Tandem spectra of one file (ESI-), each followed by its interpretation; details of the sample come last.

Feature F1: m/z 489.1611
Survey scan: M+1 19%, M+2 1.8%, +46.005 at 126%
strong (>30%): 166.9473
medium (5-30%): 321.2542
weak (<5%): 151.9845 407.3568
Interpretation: Ion formula probably C21H29O13-. A better scan would help confirm this. Much of the strong signal is not assigned to this ion. Retention 41.5 min. Energy setting: 35.

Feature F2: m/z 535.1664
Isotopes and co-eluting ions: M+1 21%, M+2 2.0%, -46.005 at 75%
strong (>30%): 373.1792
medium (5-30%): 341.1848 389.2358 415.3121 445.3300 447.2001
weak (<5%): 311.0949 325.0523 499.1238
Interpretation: Ion formula probably C22H31O15-. Another ion of the same compound would help confirm this. Much of the strong signal is not assigned to this ion. Retention 41.5 min. Energy setting: 35.

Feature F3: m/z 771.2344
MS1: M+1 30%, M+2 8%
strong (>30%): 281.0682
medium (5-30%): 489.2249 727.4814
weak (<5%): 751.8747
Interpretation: Ion formula probably C34H43O20-. Retention 41.5 min. Energy setting: 35.

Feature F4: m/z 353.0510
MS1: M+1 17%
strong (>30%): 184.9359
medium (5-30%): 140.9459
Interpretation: Likely inorganic or metal-containing ion. Retention 41.6 min. Energy setting: 35.

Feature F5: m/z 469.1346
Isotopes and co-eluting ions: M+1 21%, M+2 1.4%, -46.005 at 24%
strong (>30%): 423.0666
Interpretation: Ion formula probably C21H25O12-. A better scan would help confirm this. Much of the strong signal is not assigned to this ion. Retention 41.7 min. Energy setting: 35.

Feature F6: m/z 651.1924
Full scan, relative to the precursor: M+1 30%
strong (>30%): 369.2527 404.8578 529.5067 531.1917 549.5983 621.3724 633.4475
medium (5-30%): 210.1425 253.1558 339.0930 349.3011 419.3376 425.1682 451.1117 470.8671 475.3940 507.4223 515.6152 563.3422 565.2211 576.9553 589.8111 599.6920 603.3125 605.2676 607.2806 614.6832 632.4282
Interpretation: Ion formula probably C30H35O16-. Much of the strong signal is not assigned to this ion. Retention 41.8 min. Energy setting: 35.

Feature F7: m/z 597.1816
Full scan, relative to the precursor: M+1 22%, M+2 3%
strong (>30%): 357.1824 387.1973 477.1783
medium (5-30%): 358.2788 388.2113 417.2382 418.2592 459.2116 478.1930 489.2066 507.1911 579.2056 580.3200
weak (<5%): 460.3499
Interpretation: The ion is C27H33O15-. A better scan would help confirm this. Much of the strong signal is not assigned to this ion. Retention 41.9 min. Energy setting: 35.

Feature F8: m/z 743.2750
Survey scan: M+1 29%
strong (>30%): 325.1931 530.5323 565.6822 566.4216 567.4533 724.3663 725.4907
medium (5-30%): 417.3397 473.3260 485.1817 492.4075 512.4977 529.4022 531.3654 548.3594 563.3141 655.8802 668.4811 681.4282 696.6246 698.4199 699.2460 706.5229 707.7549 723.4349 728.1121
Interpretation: Ion formula probably C34H47O18-. A better scan would help confirm this. Much of the strong signal is not assigned to this ion. Retention 41.9 min. Energy setting: 35.

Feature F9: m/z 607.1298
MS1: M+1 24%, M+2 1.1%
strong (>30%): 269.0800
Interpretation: Ion formula probably C27H27O16-. A better scan would help confirm this. Retention 42.0 min. Energy setting: 35.

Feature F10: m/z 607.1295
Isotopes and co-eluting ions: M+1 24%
strong (>30%): 269.0461 [C15H9O5-]
medium (5-30%): 270.1472
Interpretation: Ion formula probably C27H27O16-. Retention 42.1 min. Energy setting: 35.

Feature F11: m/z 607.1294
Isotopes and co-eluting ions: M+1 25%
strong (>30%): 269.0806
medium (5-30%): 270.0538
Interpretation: Ion formula probably C27H27O16-. A better scan would help confirm this. Retention 42.1 min. Energy setting: 35.

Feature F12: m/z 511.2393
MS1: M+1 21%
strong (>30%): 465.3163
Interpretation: The ion is C22H39O13-. A better scan would help confirm this. Much of the strong signal is not assigned to this ion. Retention 42.1 min. Energy setting: 35.

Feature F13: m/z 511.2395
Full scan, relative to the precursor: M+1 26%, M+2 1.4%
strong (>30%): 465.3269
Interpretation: The ion is C22H39O13-. A better scan would help confirm this. Much of the strong signal is not assigned to this ion. Retention 42.1 min. Energy setting: 35.

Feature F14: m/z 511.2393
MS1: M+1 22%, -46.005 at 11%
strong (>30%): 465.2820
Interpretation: The ion is C22H39O13-. A better scan would help confirm this. Much of the strong signal is not assigned to this ion. Retention 42.2 min. Energy setting: 35.

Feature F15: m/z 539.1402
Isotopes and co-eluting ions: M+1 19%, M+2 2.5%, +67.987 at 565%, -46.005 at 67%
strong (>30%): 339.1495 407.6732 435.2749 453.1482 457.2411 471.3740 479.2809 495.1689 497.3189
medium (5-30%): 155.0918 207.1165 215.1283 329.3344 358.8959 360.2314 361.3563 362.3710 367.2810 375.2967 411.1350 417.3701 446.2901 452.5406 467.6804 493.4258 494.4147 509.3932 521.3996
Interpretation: Ion formula probably C24H27O14-. A better scan would help confirm this. Much of the strong signal is not assigned to this ion. Retention 42.2 min. Energy setting: 35.

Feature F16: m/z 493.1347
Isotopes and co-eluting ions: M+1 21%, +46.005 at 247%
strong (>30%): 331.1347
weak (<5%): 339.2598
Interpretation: Ion formula probably C23H25O12-. Another ion of the same compound would help confirm this. Retention 42.3 min. Energy setting: 35.

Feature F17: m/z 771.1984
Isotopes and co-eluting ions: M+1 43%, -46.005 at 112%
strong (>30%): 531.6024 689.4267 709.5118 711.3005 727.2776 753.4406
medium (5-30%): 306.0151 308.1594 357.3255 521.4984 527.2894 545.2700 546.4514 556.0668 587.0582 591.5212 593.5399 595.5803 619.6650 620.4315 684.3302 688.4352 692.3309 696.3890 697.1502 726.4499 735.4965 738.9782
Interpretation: Ion formula probably C33H39O21-. Much of the strong signal is not assigned to this ion. Retention 42.4 min. Energy setting: 35.

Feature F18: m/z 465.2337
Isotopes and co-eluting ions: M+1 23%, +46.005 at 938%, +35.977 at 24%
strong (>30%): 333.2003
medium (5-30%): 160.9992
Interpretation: Ion formula probably C21H37O11-. Another ion of the same compound would help confirm this. Much of the strong signal is not assigned to this ion. Retention 42.4 min. Energy setting: 35.

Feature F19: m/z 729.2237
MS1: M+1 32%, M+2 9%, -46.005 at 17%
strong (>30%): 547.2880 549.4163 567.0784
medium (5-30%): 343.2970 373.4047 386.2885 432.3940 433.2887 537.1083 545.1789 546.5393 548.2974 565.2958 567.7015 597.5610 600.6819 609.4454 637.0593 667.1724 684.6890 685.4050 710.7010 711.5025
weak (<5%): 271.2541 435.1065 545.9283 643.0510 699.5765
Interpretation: Ion formula probably C32H41O19-. A better scan would help confirm this. Much of the strong signal is not assigned to this ion. Retention 42.4 min. Energy setting: 35.

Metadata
Listed for the study as a whole: Petroselinum crispum, blank sample
MS platform: LTQ-FT (Thermo Fisher Scientific)
Sample: treatment: cultivation shelf grown, 34S labeled; cultivar: Paramount; organism: Petroselinum crispum
Project: LC-MS analysis of parsley
